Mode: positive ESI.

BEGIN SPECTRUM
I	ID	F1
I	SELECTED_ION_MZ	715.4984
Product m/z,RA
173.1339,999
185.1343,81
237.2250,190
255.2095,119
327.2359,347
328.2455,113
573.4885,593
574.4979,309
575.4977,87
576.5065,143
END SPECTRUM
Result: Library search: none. No formula scored well. By mass alone: 173.1339 C13H17+. Retention 9.5 min.

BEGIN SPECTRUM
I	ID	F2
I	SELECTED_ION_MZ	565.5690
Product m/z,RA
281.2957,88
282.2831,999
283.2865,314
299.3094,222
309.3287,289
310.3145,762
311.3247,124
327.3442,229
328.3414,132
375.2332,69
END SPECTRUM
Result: Ion formula C36H73N2O2+; adduct and structure open. This scan alone may not settle the call. Some main peaks are unassigned, so the spectrum may be mixed. Retention 11.5 min.

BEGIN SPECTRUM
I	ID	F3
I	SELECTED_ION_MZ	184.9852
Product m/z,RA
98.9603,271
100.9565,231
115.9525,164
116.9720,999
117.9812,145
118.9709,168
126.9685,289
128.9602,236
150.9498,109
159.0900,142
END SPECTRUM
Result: Likely inorganic or metal-containing ion. Retention 10.5 min.

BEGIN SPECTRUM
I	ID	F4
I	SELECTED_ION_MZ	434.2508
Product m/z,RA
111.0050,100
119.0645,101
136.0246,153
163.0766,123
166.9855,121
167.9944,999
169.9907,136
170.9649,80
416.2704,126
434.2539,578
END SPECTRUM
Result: Tentative composition C25H40NOS2+. Retention 9.7 min.
Peak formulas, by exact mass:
434.2539 C25H40NOS2+ (precursor)
167.9944 C7H6NS2+
166.9855 C7H5NS2+•
136.0246 C4H10NS2+
Candidates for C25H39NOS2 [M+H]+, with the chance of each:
11% CCCCCCCCCCCCCCCCCC(=O)Sc1nc2ccccc2s1 (in silico)
89% other

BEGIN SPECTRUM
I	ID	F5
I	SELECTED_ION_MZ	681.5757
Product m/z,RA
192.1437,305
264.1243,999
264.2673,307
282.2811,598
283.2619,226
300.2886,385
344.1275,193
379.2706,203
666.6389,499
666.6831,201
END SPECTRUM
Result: Tentative composition C40H77N2O6+. This scan alone may not settle the call. Retention 9.6 min.

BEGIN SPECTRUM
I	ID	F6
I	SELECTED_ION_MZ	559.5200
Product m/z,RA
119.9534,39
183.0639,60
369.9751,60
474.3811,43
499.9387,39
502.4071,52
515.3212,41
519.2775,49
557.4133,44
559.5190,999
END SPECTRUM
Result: Ion formula C34H68N2NaO2+; adduct and structure open. This ion alone may not settle the call. Retention 10.4 min.

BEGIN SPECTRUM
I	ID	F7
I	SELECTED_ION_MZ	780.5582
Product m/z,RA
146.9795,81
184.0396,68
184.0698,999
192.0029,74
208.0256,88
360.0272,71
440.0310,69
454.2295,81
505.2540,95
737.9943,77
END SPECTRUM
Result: Tentative composition C44H79NO8P+. This scan alone may not settle the call. Retention 11.1 min.

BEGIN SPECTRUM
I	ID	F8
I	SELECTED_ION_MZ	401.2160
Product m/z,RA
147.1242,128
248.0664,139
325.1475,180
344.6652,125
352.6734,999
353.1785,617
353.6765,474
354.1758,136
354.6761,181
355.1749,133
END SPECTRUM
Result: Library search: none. No formula scored well. Mass differences fit C2H6O to 355.1749. By mass alone: 147.1242 C5H15N4O+. Retention 10.4 min.

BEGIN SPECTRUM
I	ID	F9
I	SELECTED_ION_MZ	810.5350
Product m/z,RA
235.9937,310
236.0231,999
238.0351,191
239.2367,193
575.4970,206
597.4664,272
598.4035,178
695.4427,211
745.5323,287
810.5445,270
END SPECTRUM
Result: Tentative composition C44H76NO12+. Retention 11.0 min.

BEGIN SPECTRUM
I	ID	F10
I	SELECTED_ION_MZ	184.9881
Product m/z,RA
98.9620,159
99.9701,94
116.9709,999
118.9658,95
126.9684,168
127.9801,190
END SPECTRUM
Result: Likely inorganic or metal-containing ion. Retention 10.5 min.

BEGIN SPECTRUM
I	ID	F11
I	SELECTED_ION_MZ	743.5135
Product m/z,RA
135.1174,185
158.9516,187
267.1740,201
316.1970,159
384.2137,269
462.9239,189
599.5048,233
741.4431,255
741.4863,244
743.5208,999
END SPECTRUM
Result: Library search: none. No formula scored well. By mass alone: 135.1174 C10H15+. Retention 10.8 min.

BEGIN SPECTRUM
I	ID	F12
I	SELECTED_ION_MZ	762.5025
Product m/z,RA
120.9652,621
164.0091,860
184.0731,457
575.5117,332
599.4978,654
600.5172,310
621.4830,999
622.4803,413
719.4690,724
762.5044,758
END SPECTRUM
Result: Tentative composition C41H74NNaO8P+. Class: Glycerophospholipids. Retention 9.6 min.
Peak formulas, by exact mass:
762.5044 C41H74NNaO8P+ (precursor)
621.4830 C39H66NaO4+ (C2H8NO4P lost)
164.0091 C2H8NNaO4P+

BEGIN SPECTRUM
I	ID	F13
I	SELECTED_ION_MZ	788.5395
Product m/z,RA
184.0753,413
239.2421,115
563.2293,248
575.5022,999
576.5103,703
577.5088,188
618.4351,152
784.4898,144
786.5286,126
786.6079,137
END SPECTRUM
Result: Likely formula C42H78NO10P ([M+H]+, ion C42H79NO10P+). Class: Glycerophospholipids. Retention 9.9 min.
Peak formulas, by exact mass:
618.4351 C29H65NO10P+ (C13H14 lost)
575.5022 C37H67O4+
184.0753 C12H10NO+

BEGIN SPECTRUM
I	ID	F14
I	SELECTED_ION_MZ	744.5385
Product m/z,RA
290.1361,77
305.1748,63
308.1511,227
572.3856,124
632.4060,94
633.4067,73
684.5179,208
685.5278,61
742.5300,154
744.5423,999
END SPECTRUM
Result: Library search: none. No formula scored well. Mass differences fit C2H4O2 to 684.5179. Retention 9.4 min.

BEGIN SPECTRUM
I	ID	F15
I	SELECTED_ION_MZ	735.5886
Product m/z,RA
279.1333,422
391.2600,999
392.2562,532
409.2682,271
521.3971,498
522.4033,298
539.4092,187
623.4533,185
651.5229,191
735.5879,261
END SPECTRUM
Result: Tentative composition C43H79N2O7+. Retention 9.8 min.
Peak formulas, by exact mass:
735.5879 C43H79N2O7+ (precursor)
539.4092 C30H55N2O6+ (C13H24O lost)
522.4033 C30H54N2O5+•
521.3971 C30H53N2O5+
409.2682 C22H37N2O5+
391.2600 C22H35N2O4+
279.1333 C14H19N2O4+

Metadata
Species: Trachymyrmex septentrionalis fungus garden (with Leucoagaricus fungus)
Mass spectrometer: maXis
This injection: material: fungus garden; latitude and longitude as deposited: 33.08 N, 81.77 W; setting: Georgia (colony collection site); health: healthy; extract: dichloromethane-methanol 2:1; method: UPLC C18 reversed phase, maXis Q-TOF, ESI positive
Data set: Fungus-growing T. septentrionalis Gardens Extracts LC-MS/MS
Keywords: Trachymyrmex septentrionalis
MassIVE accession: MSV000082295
